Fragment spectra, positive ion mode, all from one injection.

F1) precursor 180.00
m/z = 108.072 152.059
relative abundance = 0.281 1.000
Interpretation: Reads as inorganic or metal-containing ion. A better scan would help confirm this. Estimated probability 0.78. Eluted at 11.7 min.

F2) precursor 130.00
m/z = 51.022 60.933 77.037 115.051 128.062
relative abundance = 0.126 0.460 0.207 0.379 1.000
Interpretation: Reads as inorganic or metal-containing ion. A better scan would help confirm this. Estimated probability 0.78. Eluted at 11.5 min.

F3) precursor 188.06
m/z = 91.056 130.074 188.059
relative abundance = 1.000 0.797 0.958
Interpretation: Reads as inorganic or metal-containing ion. A better scan would help confirm this. Estimated probability 0.78. Eluted at 11.5 min.

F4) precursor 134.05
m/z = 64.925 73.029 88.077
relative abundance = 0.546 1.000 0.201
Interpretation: Reads as inorganic or metal-containing ion. A better scan would help confirm this. Estimated probability 0.78. Eluted at 11.6 min.

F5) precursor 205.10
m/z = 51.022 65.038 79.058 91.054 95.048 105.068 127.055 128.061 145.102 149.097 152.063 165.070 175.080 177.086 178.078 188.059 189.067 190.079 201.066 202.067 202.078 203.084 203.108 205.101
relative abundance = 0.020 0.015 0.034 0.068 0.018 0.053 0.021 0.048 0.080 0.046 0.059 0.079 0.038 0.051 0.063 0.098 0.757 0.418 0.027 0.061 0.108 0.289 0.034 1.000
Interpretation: Reads as inorganic or metal-containing ion. A better scan would help confirm this. Estimated probability 0.78. Eluted at 11.5 min.

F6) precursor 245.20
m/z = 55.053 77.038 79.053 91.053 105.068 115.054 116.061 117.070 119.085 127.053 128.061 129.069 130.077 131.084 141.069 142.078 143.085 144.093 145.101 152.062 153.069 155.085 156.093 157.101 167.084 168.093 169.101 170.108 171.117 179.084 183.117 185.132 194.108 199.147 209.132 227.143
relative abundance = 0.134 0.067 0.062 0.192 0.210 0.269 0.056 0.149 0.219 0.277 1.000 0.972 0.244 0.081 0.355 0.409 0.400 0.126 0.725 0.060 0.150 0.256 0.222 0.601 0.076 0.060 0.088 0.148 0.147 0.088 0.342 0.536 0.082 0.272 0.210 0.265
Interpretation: Reads as inorganic or metal-containing ion. A better scan would help confirm this. Estimated probability 0.78. Eluted at 11.5 min.

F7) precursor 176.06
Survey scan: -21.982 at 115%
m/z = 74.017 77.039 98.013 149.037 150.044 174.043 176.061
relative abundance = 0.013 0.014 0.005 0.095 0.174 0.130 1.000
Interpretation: Reads as inorganic or metal-containing ion. A better scan would help confirm this. Estimated probability 0.78. Eluted at 11.5 min.

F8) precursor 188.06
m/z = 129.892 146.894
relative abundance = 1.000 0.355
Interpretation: Reads as inorganic or metal-containing ion. A better scan would help confirm this. Estimated probability 0.78. Eluted at 11.7 min.

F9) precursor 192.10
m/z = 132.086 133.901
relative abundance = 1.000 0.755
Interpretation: Reads as inorganic or metal-containing ion. A better scan would help confirm this. Estimated probability 0.78. Eluted at 11.7 min.

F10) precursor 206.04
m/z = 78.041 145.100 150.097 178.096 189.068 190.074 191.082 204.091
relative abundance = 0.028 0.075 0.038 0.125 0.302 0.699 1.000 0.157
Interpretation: Reads as inorganic or metal-containing ion. A better scan would help confirm this. Estimated probability 0.78. Eluted at 11.5 min.

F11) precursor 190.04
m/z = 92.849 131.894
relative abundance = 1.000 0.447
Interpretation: Reads as inorganic or metal-containing ion. A better scan would help confirm this. Estimated probability 0.78. Eluted at 11.7 min.

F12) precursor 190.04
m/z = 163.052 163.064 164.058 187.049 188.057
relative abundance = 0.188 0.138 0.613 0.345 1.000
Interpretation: Reads as inorganic or metal-containing ion. A better scan would help confirm this. Estimated probability 0.78. Eluted at 11.5 min.

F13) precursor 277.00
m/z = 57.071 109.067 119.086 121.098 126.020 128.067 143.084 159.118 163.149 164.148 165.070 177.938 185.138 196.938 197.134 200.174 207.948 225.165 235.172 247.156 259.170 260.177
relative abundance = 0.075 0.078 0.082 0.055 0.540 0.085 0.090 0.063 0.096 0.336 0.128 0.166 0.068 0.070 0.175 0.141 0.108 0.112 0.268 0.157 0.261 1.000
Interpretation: Reads as inorganic or metal-containing ion. A better scan would help confirm this. Estimated probability 0.78. Eluted at 11.6 min.

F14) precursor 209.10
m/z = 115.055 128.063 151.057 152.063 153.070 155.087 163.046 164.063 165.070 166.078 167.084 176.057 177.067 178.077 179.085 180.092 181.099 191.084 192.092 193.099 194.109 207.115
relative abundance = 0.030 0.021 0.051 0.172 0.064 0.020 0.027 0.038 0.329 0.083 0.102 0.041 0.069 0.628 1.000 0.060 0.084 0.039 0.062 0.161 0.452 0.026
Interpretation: Reads as inorganic or metal-containing ion. A better scan would help confirm this. Estimated probability 0.78. Eluted at 11.5 min.

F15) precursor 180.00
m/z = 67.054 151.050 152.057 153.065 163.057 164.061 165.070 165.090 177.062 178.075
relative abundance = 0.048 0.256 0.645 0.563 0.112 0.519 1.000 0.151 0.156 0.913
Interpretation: Reads as inorganic or metal-containing ion. A better scan would help confirm this. Estimated probability 0.78. Eluted at 11.5 min.

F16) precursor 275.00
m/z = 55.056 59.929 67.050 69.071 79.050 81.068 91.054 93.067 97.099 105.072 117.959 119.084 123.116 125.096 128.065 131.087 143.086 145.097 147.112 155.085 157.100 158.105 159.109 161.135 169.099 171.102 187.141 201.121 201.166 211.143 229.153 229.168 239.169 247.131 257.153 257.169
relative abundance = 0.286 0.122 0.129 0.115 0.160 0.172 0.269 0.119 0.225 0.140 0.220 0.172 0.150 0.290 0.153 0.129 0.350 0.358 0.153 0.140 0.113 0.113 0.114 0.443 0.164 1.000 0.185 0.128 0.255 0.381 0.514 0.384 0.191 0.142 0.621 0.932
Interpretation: Formula: undetermined. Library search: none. Eluted at 11.6 min.

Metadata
Sample origin: Mus musculus
Mass spectrometer: ABI Sciex 5600 TripleTOF
Genotype: Ahr heterozygous (Ahr+/-)
Treatment: none (chow diet)
Material: serum
Sample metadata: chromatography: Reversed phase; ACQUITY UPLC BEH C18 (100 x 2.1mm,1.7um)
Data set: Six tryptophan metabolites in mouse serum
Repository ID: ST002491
